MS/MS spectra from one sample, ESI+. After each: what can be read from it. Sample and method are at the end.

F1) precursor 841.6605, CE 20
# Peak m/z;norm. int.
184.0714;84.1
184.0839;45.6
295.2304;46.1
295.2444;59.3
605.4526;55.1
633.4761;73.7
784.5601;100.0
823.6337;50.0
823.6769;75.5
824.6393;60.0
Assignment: Neutral losses: NH3 to 824.6393. Observed at 259 s.

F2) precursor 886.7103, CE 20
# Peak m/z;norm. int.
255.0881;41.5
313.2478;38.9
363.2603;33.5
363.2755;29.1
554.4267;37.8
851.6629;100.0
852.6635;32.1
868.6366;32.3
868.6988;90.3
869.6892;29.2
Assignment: Neutral losses: NH3 to 869.6892, H2O to 868.6988. Observed at 272 s.

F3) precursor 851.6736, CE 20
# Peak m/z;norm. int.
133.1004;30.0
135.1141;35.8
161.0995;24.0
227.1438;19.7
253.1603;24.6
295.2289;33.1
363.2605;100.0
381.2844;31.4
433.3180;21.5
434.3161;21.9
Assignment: Unassigned. Observed at 281 s.

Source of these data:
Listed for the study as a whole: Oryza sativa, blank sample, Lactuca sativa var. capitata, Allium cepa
Acquired on: Waters Xevo G2 Q-Tof
Sample metadata: tissue: pericarp; organism: Citrus sphaerocarpa; biomaterial provider: Hoshi University
Project: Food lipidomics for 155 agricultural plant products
